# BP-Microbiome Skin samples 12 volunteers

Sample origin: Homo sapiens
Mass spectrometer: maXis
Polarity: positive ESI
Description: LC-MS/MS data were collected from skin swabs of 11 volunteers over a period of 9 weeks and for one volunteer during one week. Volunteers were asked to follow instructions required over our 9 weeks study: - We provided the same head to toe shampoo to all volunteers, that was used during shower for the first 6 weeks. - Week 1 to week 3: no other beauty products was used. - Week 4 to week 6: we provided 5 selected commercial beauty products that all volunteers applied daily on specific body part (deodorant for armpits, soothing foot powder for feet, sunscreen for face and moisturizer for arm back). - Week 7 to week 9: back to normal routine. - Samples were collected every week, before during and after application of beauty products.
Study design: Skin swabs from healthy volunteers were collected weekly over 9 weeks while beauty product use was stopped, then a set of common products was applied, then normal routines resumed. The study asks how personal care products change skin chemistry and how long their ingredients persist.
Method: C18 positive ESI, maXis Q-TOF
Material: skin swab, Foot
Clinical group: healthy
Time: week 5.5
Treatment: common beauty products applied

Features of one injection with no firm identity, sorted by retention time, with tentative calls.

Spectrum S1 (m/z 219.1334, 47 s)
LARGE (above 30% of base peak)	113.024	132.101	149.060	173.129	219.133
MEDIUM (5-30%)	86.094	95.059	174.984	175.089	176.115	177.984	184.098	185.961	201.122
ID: [M+H]+ of C9H18N2O4; a weak lead is Serylleucine, CC(C)CC(NC(=O)C(N)CO)C(=O)O or something close to it. Class: Carboxylic acids and derivatives. (p = 0.56).
Ranked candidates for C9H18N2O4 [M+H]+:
  Serylleucine, CC(C)CC(NC(=O)C(N)CO)C(=O)O, p=56%
  CC(C)CC(NC(=O)C(O)CN)C(=O)O, p=8%
  other, p=36%
Peaks:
  219.133: precursor
  201.122: C9H17N2O3+
  184.098: C9H14NO3+
  173.129: C8H17N2O2+
  132.101: C6H14NO2+
  113.024: C5H5O3+
  95.059: C5H7N2+

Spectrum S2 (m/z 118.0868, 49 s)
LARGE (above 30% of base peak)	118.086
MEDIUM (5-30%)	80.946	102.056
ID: Composition C5H12NO2+; not identified further. A better scan would help confirm this.

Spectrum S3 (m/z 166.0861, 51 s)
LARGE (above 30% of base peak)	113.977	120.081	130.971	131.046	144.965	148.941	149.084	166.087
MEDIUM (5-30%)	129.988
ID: Tentatively Phenylalanine, NC(Cc1ccccc1)C(=O)O (C9H11NO2, [M+H]+).

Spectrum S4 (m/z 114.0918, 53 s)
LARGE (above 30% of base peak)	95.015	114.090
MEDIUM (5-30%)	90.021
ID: Tentative composition C6H12NO+. A better scan would help confirm this.

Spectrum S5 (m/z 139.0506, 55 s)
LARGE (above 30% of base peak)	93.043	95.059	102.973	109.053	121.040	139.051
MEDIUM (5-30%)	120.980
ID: Composition C6H7N2O2+; not identified further.

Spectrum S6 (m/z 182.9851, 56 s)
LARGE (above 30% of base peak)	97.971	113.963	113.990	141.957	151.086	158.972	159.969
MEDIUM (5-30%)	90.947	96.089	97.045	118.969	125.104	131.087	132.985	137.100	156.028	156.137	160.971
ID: Reads as inorganic or metal-containing ion. A better scan would help confirm this. (p = 0.78)

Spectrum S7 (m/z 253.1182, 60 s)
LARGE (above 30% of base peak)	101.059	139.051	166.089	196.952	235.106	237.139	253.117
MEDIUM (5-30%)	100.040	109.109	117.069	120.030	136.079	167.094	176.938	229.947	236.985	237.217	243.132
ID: Tentative composition C12H17N2O4+. A better scan would help confirm this. Some main peaks are unassigned, so the spectrum may be mixed.

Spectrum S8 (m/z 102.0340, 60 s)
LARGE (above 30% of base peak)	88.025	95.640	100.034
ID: Tentative composition C7H4N+. May be an in-source fragment. Some main peaks are unassigned, so the spectrum may be mixed.

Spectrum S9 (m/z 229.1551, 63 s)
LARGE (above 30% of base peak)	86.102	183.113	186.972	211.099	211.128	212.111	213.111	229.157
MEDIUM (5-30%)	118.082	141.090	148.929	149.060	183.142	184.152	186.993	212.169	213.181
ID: Tentative composition C11H21N2O3+. The call may need more than this one scan. Some main peaks are unassigned, so the spectrum may be mixed.

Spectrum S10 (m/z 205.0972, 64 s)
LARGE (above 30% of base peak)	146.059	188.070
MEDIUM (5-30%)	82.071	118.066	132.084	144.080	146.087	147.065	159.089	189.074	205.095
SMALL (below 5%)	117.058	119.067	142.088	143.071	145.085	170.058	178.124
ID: Likely Tryptophan, NC(Cc1c[nH]c2ccccc12)C(=O)O (C11H12N2O2, [M+H]+). Class: Indoles and derivatives. A better scan would help confirm this. (p = 0.87).
Ranked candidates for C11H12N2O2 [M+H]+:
  Tryptophan, NC(Cc1c[nH]c2ccccc12)C(=O)O, p=87%
  other, p=13%
Peaks:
  205.095: precursor
  188.070: C11H10NO2+
  170.058: C11H8NO+
  146.059: C9H8NO+
  144.080: C10H10N+
  118.066: C8H8N+

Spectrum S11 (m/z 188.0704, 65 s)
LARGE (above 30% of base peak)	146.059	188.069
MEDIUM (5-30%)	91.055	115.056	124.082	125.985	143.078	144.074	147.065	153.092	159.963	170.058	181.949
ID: Composition C11H10NO2+; not identified further.

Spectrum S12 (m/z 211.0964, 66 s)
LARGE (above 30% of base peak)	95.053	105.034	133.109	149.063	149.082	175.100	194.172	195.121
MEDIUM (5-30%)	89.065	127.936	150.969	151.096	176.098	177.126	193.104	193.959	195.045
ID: Composition C11H15O4+; not identified further. A better scan would help confirm this. Some main peaks are unassigned, so the spectrum may be mixed.

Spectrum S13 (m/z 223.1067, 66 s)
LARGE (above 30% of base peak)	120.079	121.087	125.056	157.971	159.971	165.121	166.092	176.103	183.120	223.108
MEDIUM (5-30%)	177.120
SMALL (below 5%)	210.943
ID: [M+H]+ of C11H14N2O3; a weak lead is Glycyl-phenylalanine, NCC(=O)NC(Cc1ccccc1)C(=O)O or something close to it. Some main peaks are unassigned, so the spectrum may be mixed.

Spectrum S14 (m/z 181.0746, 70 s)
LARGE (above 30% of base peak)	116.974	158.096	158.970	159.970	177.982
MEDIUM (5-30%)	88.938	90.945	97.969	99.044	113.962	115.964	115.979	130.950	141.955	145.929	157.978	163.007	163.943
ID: Reads as inorganic or metal-containing ion. A better scan would help confirm this. (p = 0.76)

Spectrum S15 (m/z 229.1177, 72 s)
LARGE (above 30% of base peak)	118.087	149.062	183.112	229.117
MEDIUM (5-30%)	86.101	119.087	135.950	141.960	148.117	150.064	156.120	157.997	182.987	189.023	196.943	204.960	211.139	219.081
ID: Composition C10H17N2O4+; not identified further. A better scan would help confirm this.

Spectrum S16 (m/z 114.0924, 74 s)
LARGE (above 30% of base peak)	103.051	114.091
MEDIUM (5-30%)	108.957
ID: Composition C6H12NO+; not identified further. A better scan would help confirm this.

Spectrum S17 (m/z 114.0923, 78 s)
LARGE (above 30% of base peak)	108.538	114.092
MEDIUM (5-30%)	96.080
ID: Composition C6H12NO+; not identified further. A better scan would help confirm this.

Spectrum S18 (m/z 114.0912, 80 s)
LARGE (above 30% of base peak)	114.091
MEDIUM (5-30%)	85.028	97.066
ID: Composition C6H12NO+; not identified further. A better scan would help confirm this.

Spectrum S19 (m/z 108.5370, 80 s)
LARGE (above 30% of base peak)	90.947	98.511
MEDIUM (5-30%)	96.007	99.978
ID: Reads as inorganic or metal-containing ion. A better scan would help confirm this. (p = 0.78)

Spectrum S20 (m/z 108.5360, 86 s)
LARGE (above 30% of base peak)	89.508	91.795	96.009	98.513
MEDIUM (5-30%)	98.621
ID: Reads as inorganic or metal-containing ion. A better scan would help confirm this. (p = 0.75)

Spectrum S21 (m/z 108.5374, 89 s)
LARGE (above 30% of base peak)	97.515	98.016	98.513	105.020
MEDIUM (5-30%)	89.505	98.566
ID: Reads as inorganic or metal-containing ion. A better scan would help confirm this. (p = 0.59)

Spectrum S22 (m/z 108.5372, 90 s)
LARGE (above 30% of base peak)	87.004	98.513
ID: Reads as inorganic or metal-containing ion. A better scan would help confirm this. (p = 0.75)

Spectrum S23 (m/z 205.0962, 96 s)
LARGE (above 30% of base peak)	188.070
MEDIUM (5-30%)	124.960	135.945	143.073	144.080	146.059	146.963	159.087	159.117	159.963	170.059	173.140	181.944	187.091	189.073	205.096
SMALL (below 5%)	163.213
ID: Likely Tryptophan, NC(Cc1c[nH]c2ccccc12)C(=O)O (C11H12N2O2, [M+H]+). A better scan would help confirm this. (p = 0.79).
Ranked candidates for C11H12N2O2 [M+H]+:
  Tryptophan, NC(Cc1c[nH]c2ccccc12)C(=O)O, p=79%
  other, p=21%
Peaks:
  205.096: precursor
  188.070: C11H10NO2+
  170.059: C11H8NO+
  146.059: C9H8NO+
  144.080: C10H10N+

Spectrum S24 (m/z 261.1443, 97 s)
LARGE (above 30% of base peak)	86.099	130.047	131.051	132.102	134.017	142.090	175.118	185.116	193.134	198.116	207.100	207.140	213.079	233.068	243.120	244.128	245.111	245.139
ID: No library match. No confident formula. Losses from the precursor: C5H7NO3 to 132.102.

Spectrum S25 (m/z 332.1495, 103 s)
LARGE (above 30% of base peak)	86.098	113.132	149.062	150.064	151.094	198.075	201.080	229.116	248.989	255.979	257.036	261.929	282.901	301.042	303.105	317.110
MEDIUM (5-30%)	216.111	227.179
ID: Composition C18H22NO5+; not identified further. A better scan would help confirm this. Some main peaks are unassigned, so the spectrum may be mixed.
